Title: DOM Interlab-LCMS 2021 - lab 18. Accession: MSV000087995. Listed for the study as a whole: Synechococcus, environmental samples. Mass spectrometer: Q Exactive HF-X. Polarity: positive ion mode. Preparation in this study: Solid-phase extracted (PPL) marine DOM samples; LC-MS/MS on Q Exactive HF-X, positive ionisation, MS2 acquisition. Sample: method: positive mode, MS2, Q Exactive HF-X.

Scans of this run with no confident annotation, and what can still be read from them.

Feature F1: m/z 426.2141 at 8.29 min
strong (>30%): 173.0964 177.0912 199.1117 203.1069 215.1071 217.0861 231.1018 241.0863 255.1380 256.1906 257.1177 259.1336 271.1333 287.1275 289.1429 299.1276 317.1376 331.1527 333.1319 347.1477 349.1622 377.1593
Main product ions: 377.1593 C20H25O7+, 317.1376 C18H21O5+, 289.1429 C17H21O4+, 256.1906 C14H26NO3+, 231.1018 C14H15O3+, 173.0964 C12H13O+. Tentative composition C21H32NO8+.

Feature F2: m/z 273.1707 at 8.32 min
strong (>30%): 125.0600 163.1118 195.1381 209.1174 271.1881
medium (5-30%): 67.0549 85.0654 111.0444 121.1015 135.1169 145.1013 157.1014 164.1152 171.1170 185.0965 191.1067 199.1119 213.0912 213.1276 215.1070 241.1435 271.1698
Likely formula C14H24O5 ([M+H]+, ion C14H25O5+).

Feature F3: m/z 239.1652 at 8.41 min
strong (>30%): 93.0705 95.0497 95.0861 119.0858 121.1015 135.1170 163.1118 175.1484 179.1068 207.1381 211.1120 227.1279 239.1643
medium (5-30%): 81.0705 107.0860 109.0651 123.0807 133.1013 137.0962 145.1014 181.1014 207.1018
Fragments: 207.1381 C13H19O2+, 179.1068 C11H15O2+, 163.1118 C11H15O+, 135.1170 C10H15+, 95.0861 C7H11+, 95.0497 C6H7O+. Likely formula C14H22O3 ([M+H]+, ion C14H23O3+).

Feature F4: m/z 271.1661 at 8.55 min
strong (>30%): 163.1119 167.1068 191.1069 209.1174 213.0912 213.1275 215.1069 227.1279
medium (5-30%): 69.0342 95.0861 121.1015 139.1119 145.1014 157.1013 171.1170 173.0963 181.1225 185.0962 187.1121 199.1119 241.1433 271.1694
Ranked ion formulas (unconfirmed): C13H23N2O4+ 0.25. By mass alone: 145.1014 C11H13+, 95.0861 C7H11+, 69.0342 C4H5O+.

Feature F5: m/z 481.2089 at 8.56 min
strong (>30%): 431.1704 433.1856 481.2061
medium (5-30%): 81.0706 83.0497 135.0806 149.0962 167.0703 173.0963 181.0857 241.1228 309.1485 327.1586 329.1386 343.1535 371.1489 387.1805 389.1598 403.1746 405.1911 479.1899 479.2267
Tentative composition C24H33O10+. Another ion of the same compound would help confirm this.

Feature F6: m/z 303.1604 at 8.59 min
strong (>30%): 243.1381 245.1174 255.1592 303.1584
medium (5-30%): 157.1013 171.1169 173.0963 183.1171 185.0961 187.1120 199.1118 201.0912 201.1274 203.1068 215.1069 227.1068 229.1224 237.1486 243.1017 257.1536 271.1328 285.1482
Composition C18H23O4+; not identified further.

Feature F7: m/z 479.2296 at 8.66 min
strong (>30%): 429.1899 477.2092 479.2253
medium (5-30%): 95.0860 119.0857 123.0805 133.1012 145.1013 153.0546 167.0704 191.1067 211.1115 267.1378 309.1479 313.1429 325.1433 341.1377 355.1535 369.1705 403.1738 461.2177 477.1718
Peaks explained: 429.1899 C24H29O7+, 369.1705 C22H25O5+. Tentative composition C25H35O9+.
Chance of each structure for C25H34O9 [M+H]+: 0.23 Simalikalactone D, CCC(C)C(=O)OC1C(=O)OC2CC3C(C)=CC(=O)C(O)C3(C)C3C(O)C(O)C4(C)OCC23C14 | 0.18 6alpha-Senecioyloxychaparrin, CC(C)=CC(=O)OC1C2C(C)=CC(O)C(O)C2(C)C2C3(O)OCC24C(CC(=O)OC14)C(C)C3O | 0.12 Castelanone, CC1=CC(=O)C(O)C2(C)C1CC1OC(=O)C(OC(=O)CC(C)C)C3C(C)C(O)C4(O)OCC13C42 | 0.47 not listed

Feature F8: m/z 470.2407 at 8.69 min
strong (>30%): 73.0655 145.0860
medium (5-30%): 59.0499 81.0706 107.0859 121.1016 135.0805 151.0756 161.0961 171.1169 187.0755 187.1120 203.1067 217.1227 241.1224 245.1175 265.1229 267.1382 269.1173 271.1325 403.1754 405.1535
By mass alone: 121.1016 C9H13+, 73.0655 C4H9O+, 59.0499 C3H7O+.

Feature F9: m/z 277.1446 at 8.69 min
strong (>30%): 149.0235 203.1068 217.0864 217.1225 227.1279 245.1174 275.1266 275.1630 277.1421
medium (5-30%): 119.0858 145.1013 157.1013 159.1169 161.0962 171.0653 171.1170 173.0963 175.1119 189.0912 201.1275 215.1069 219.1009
Fragments: 245.1174 C15H17O3+, 217.1225 C14H17O2+, 149.0235 C8H5O3+. Likely formula C16H20O4 ([M+H]+, ion C16H21O4+).

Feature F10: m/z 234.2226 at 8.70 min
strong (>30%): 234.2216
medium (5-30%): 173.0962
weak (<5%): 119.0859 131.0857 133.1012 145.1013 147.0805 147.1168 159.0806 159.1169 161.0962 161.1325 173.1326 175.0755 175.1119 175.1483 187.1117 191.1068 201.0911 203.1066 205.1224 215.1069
Losses from the precursor: C3H9N to 175.1483. By mass alone: 147.1168 C11H15+, 133.1012 C10H13+, 119.0859 C9H11+.

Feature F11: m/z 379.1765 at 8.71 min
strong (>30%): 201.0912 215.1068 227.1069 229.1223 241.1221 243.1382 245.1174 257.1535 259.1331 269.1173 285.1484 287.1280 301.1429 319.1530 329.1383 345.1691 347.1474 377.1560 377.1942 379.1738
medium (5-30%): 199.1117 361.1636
Fragments: 319.1530 C18H23O5+, 301.1429 C18H21O4+, 287.1280 C17H19O4+, 285.1484 C18H21O3+, 259.1331 C16H19O3+, 227.1069 C15H15O2+. Likely formula C20H26O7 ([M+H]+, ion C20H27O7+).
Chance of each structure for C20H26O7 [M+H]+: 0.11 COC(=O)CC1OC(=O)C=C2C3(C)CCCC(C)(C(C)=O)C3C(O)C3OC213 | 0.05 COC1C2OC(=O)C(C2C(C)C)C2C3OC3C3(CC(C(C)=O)C(=O)O3)C12C (in silico) | 0.04 C=C(C)C1CC(=O)CC2OC(C)(CC2=O)CC2OC(=O)C3(OC23)C(OC)C1 (in silico) | 0.80 not listed

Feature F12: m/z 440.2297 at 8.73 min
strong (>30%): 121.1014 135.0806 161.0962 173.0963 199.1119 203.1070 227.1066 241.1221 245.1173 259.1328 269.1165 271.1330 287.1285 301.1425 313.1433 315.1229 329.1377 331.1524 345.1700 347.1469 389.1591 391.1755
Main product ions: 391.1755 C21H27O7+, 345.1700 C20H25O5+, 227.1066 C15H15O2+. Tentative composition C22H34NO8+.

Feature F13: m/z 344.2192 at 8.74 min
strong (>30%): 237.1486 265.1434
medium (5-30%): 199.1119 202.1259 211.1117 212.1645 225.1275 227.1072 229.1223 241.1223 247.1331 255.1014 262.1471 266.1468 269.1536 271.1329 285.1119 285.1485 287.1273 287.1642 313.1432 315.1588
Ranked ion formulas (unconfirmed): C16H30N3O5+ 0.11.

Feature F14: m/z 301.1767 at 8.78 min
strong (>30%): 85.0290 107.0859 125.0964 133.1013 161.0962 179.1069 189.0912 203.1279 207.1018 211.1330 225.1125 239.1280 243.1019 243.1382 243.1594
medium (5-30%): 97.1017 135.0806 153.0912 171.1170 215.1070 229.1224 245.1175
Ranked ion formulas (unconfirmed): C14H25N2O5+ 0.34. By mass alone: 133.1013 C10H13+, 107.0859 C8H11+, 85.0290 C4H5O2+.

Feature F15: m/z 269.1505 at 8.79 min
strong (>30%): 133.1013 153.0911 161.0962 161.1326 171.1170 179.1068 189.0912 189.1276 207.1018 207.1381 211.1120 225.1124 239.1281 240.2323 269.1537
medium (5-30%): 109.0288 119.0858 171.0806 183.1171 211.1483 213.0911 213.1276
Tentative composition C13H21N2O4+. This spectrum alone may not be enough to confirm it.

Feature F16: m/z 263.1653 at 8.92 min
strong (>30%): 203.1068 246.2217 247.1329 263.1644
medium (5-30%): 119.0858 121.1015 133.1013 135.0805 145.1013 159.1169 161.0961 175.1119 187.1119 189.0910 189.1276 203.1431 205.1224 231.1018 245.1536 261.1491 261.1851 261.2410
Assigned ions: 247.1329 C15H19O3+, 245.1536 C16H21O2+, 205.1224 C13H17O2+, 203.1068 C13H15O2+, 189.0910 C12H13O2+, 159.1169 C12H15+. Likely formula C16H22O3 ([M+H]+, ion C16H23O3+).

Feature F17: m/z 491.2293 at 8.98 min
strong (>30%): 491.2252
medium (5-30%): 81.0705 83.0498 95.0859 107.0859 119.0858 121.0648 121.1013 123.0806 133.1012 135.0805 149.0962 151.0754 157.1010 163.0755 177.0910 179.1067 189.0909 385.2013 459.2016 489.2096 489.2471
Assigned ions: 163.0755 C10H11O2+, 149.0962 C10H13O+. Tentative composition C26H35O9+.

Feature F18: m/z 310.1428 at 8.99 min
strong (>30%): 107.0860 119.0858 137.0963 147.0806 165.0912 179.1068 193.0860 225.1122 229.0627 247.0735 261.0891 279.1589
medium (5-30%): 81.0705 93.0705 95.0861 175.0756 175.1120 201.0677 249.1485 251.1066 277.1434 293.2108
Reads as calcium adduct ion (CaC13H27O4Na+).

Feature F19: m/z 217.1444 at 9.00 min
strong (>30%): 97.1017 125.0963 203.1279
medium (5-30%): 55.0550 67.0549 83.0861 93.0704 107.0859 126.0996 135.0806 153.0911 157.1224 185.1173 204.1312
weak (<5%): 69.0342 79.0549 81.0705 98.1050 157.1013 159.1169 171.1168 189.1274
Assigned ions: 203.1279 C10H19O4+, 125.0963 C8H13O+, 97.1017 C7H13+. Tentatively Dimethyl azelate, COC(=O)CCCCCCCC(=O)OC (C11H20O4, [M+H]+).
Chance of each structure for C11H20O4 [M+H]+: 0.70 Dimethyl azelate, COC(=O)CCCCCCCC(=O)OC | 0.04 10-Methoxy-10-oxodecanoic acid, COC(=O)CCCCCCCCC(=O)O | 0.26 not listed

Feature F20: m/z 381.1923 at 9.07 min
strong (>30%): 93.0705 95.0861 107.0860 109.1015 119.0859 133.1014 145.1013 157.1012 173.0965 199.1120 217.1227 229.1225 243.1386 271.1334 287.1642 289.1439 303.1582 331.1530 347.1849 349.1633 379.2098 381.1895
Fragment formulas: 289.1439 C17H21O4+, 287.1642 C18H23O3+, 229.1225 C15H17O2+, 95.0861 C7H11+. Likely formula C20H28O7 ([M+H]+, ion C20H29O7+).

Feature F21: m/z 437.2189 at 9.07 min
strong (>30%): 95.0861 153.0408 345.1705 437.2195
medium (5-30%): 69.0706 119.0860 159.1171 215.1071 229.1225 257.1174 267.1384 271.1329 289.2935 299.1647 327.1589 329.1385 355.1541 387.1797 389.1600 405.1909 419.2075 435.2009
Losses from the precursor: H2O to 419.2075, CH4O to 405.1909. By mass alone: 119.0860 C9H11+, 95.0861 C7H11+, 69.0706 C5H9+.

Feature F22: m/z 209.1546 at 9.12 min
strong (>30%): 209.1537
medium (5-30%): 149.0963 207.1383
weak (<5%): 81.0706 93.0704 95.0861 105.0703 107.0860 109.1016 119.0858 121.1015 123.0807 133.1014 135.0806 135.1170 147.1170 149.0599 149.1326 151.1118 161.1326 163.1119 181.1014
Fragments: 149.0963 C10H13O+, 135.1170 C10H15+, 133.1014 C10H13+, 121.1015 C9H13+, 107.0860 C8H11+, 93.0704 C7H9+. Likely formula C13H20O2 ([M+H]+, ion C13H21O2+).
